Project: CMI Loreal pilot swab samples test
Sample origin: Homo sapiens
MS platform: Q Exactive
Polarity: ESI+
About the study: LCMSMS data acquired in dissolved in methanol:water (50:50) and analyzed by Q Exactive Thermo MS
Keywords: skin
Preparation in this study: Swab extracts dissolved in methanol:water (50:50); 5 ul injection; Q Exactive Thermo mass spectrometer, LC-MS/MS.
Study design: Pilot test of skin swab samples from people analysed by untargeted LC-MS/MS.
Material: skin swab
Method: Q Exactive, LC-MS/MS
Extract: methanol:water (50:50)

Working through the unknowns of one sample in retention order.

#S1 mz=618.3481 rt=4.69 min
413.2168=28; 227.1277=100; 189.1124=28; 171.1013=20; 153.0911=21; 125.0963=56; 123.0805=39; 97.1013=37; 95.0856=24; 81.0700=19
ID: Ranked ion formulas (unconfirmed): C30H52NO12+ 0.60. If C30H52NO12+: assigned ions: 413.2168 C21H33O8+, 227.1277 C12H19O4+, 189.1124 C9H17O4+, 171.1013 C9H15O3+, 153.0911 C9H13O2+, 125.0963 C8H13O+, 123.0805 C8H11O+, 97.1013 C7H13+, 95.0856 C7H11+, 81.0700 C6H9+.

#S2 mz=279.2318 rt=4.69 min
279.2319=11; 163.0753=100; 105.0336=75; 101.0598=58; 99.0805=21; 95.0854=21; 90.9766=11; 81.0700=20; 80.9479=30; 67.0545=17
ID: Ion formula C18H31O2+; adduct and structure open.
Peak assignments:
67.0545 = C5H7+
81.0700 = C6H9+ loss of C12H22O2
95.0854 = C7H11+ loss of C11H20O2
99.0805 = C6H11O+ loss of C12H20O
101.0598 = C5H9O2+ loss of C13H22
105.0336 = C7H5O+ loss of C11H26O
279.2319 = C18H31O2+ (precursor)

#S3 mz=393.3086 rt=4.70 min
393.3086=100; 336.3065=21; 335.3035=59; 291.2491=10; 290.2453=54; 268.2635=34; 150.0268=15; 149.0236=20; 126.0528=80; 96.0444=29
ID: [M+Na]+ of C21H42N2O3; a weak lead is Myristamidopropyl betaine, CCCCCCCCCCCCCC(=O)NCCC[N+](C)(C)CC(=O)[O-] or something close to it. Likely class: Carboxylic acids and derivatives.
Candidates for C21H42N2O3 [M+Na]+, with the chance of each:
Myristamidopropyl betaine, CCCCCCCCCCCCCC(=O)NCCC[N+](C)(C)CC(=O)[O-] (0.69)
something else (0.31)
Peak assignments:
96.0444 = C5H6NO+
126.0528 = C4H9NNaO2+
268.2635 = C17H34NO+ loss of C4H8NNaO2
290.2453 = C17H33NNaO+ loss of C4H9NO2
335.3035 = C19H40N2NaO+ loss of C2H2O2
393.3086 = C21H42N2NaO3+ (precursor)

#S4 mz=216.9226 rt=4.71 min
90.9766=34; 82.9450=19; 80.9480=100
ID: Probably not a sample metabolite as such: salt cluster ion, C2O2ClF3Na3+.

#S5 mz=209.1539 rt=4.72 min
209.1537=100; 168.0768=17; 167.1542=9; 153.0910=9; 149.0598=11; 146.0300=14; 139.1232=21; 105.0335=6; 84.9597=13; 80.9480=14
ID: Neutral losses: C4H8 to 153.0910. Fragments with one fitting formula: 167.1542 C10H19N2+, 139.1232 C8H15N2+.

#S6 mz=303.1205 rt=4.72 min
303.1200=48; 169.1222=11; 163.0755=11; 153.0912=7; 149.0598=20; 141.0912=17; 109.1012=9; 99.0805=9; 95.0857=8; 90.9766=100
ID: Fragments with one fitting formula: 169.1222 C10H17O2+, 141.0912 C8H13O2+, 109.1012 C8H13+, 99.0805 C6H11O+, 95.0857 C7H11+.

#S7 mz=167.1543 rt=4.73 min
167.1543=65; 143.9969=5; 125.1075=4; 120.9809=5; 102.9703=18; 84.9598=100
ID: Ion formula probably C10H19N2+. The call may need more than this one scan. Much of the strong signal is not assigned to this ion.

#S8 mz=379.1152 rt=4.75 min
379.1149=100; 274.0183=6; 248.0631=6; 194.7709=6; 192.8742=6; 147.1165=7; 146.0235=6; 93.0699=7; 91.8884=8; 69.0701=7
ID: Ion formula probably C20H20NaO6+.

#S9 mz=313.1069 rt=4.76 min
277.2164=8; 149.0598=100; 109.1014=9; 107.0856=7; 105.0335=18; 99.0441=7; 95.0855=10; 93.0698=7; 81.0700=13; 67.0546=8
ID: Likely formula C18H16O5 ([M+H]+, ion C18H17O5+).
Peak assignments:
67.0546 = C5H7+
81.0700 = C6H9+
93.0698 = C7H9+
95.0855 = C7H11+
99.0441 = C5H7O2+
105.0335 = C7H5O+
107.0856 = C8H11+
149.0598 = C9H9O2+ loss of C9H8O3

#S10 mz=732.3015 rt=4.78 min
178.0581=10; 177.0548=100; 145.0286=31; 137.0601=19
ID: Tentatively COc1cc(C=CC(=O)OCC(Cc2ccc(O)c(OC)c2)C(COC(=O)C=Cc2ccc(O)c(OC)c2)Cc2ccc(O)c(OC)c2)ccc1O (C40H42O12, [M+NH4]+). Likely class: Dibenzylbutane lignans.
Candidates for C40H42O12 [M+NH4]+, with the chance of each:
COc1cc(C=CC(=O)OCC(Cc2ccc(O)c(OC)c2)C(COC(=O)C=Cc2ccc(O)c(OC)c2)Cc2ccc(O)c(OC)c2)ccc1O (0.63)
COc1ccc(C=CC(=O)OCC(Cc2ccc(O)c(OC)c2)C(COC(=O)C=Cc2ccc(O)c(OC)c2)Cc2ccc(O)c(OC)c2)cc1O (0.07)
something else (0.30)
Peak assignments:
137.0601 = C8H9O2+
145.0286 = C9H5O2+
177.0548 = C10H9O3+

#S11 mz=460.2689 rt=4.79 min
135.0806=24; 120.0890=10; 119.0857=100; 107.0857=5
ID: Fragments with one fitting formula: 135.0806 C9H11O+, 119.0857 C9H11+, 107.0857 C8H11+. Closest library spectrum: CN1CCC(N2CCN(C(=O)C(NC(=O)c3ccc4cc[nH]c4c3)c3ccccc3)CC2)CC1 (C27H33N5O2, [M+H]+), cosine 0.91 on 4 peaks; too weak to name it.

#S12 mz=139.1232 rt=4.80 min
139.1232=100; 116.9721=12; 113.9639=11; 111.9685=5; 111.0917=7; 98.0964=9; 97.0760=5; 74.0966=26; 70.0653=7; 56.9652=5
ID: Ion formula probably C8H15N2+. The call may need more than this one scan.
Peak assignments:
70.0653 = C4H8N+ loss of C4H7N
74.0966 = C4H12N+ loss of C4H3N
97.0760 = C5H9N2+ loss of C3H6
98.0964 = C6H12N+ loss of C2H3N
111.0917 = C6H11N2+ loss of C2H4
139.1232 = C8H15N2+ (precursor)

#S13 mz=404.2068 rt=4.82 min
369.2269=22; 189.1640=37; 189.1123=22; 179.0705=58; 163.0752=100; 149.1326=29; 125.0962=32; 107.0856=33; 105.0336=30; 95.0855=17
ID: Ion formula probably C22H30NO6+. A better scan would help confirm this.
Peak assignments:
95.0855 = C7H11+
105.0336 = C7H5O+
107.0856 = C8H11+
125.0962 = C8H13O+
149.1326 = C11H17+
163.0752 = C10H11O2+
179.0705 = C10H11O3+
189.1123 = C9H17O4+
189.1640 = C14H21+

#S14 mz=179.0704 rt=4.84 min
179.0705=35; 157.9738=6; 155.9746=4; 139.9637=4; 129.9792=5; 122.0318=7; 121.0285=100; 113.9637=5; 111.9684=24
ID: Ion formula probably C10H11O3+.
Peak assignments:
121.0285 = C7H5O2+ loss of C3H6O
179.0705 = C10H11O3+ (precursor)

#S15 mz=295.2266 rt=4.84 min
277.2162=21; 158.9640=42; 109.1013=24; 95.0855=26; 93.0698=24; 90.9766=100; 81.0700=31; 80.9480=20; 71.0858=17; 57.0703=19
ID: Ion formula C18H31O3+; adduct and structure open.
Peak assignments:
57.0703 = C4H9+
71.0858 = C5H11+
81.0700 = C6H9+
93.0698 = C7H9+
95.0855 = C7H11+
109.1013 = C8H13+ loss of C10H18O3
277.2162 = C18H29O2+ loss of H2O

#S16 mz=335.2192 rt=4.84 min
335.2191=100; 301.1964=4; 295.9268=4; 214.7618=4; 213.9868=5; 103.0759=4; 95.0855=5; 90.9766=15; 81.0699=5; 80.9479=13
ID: Ion formula probably C18H32NaO4+. A better scan would help confirm this.

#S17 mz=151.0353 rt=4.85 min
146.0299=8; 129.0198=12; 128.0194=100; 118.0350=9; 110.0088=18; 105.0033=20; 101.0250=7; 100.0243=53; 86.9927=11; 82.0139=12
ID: Probably not a sample metabolite as such: magnesium adduct ion, MgC5H7N2O2+.

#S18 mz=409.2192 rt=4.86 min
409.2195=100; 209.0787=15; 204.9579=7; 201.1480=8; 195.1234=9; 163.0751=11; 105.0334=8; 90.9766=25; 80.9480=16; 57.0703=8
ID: Fragments with one fitting formula: 57.0703 C4H9+.

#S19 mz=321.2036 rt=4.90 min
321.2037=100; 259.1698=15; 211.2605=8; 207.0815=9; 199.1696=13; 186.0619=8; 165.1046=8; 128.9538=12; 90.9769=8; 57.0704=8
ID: Ion formula C17H30NaO4+; adduct and structure open. This ion alone may not settle the call.

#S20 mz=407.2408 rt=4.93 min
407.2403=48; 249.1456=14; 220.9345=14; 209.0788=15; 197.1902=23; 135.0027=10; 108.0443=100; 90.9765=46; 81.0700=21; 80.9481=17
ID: Fragments with one fitting formula: 108.0443 C6H6NO+, 81.0700 C6H9+.

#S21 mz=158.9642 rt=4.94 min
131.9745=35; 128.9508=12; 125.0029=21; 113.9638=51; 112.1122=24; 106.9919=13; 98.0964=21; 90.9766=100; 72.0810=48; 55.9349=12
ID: Not annotated.

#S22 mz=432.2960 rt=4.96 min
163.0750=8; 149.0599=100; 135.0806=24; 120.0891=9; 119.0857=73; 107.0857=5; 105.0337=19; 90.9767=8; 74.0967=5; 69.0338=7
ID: Ranked ion formulas (unconfirmed): C22H42NO7+ 0.55. If C22H42NO7+: assigned ions: 163.0750 C10H11O2+, 149.0599 C9H9O2+, 135.0806 C9H11O+, 119.0857 C9H11+, 107.0857 C8H11+, 105.0337 C7H5O+, 74.0967 C4H12N+, 69.0338 C4H5O+.

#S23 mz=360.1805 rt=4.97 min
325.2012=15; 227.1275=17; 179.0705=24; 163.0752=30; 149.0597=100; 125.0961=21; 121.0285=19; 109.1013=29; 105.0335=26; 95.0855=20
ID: Ion formula probably C20H26NO5+.
Peak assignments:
95.0855 = C7H11+
105.0335 = C7H5O+
109.1013 = C8H13+
121.0285 = C7H5O2+
125.0961 = C8H13O+
149.0597 = C9H9O2+
163.0752 = C10H11O2+ loss of C10H15NO3
179.0705 = C10H11O3+ loss of C10H15NO2
227.1275 = C12H19O4+ loss of C8H7NO

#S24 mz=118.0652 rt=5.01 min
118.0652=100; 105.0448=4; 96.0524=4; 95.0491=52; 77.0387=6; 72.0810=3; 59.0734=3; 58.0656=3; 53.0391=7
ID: Ion formula probably C8H8N+.

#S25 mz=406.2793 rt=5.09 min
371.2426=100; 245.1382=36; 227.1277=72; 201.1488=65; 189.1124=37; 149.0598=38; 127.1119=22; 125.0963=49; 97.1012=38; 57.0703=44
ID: Ion formula probably C20H40NO7+.
Peak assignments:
57.0703 = C4H9+
97.1012 = C7H13+
125.0963 = C8H13O+
127.1119 = C8H15O+
149.0598 = C9H9O2+
189.1124 = C9H17O4+
201.1488 = C11H21O3+
245.1382 = C12H21O5+ loss of C8H19NO2
371.2426 = C20H35O6+ loss of H2O + NH3

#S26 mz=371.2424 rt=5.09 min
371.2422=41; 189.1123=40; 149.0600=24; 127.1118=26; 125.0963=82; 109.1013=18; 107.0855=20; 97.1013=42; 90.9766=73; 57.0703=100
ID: Ion formula probably C20H35O6+.
Peak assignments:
57.0703 = C4H9+
97.1013 = C7H13+
107.0855 = C8H11+
109.1013 = C8H13+
125.0963 = C8H13O+
127.1118 = C8H15O+
149.0600 = C9H9O2+
189.1123 = C9H17O4+ loss of C11H18O2
371.2422 = C20H35O6+ (precursor)

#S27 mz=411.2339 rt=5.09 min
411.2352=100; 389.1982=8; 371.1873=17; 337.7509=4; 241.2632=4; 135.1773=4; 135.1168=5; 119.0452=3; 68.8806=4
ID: Ion formula probably C20H36NaO7+. This ion alone may not settle the call.

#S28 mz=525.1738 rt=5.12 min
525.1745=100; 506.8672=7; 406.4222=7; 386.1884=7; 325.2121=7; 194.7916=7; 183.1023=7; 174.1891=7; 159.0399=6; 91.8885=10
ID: Ion formula C26H30NaO10+; adduct and structure open. This ion alone may not settle the call.

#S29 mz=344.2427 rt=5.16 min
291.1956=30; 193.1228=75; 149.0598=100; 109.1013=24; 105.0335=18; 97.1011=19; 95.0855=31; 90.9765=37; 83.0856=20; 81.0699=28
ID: Ion formula probably C18H34NO5+.
Peak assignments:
81.0699 = C6H9+
83.0856 = C6H11+
95.0855 = C7H11+
97.1011 = C7H13+
105.0335 = C7H5O+
109.1013 = C8H13+
149.0598 = C9H9O2+ loss of C9H25NO3
291.1956 = C18H27O3+ loss of 2 H2O + NH3

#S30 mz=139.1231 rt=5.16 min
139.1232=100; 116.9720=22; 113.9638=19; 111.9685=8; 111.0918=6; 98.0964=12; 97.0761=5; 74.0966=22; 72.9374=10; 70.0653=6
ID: Ion formula probably C8H15N2+. The call may need more than this one scan.

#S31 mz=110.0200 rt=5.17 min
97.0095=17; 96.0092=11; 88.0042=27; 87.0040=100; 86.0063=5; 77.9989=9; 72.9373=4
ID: Probably not a sample metabolite as such: magnesium adduct ion, MgC2H4N3O+.

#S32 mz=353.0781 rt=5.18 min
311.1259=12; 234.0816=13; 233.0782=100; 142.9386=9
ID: Ion formula C18H18KO5+; adduct and structure open. This ion alone may not settle the call. Much of the strong signal is not assigned to this ion.

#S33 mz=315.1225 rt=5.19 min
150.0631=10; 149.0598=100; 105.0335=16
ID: Tentatively Diethylene glycol dibenzoate, O=C(OCCOCCOC(=O)c1ccccc1)c1ccccc1 (C18H18O5, [M+H]+).
Candidates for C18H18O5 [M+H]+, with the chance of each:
Diethylene glycol dibenzoate, O=C(OCCOCCOC(=O)c1ccccc1)c1ccccc1 (0.56)
something else (0.44)
Peak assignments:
105.0335 = C7H5O+
149.0598 = C9H9O2+ loss of C9H10O3

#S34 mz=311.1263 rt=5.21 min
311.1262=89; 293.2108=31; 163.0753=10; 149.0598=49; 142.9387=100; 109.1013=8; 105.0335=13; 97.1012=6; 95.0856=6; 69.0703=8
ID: Fragments with one fitting formula: 109.1013 C8H13+, 97.1012 C7H13+, 95.0856 C7H11+, 69.0703 C5H9+.
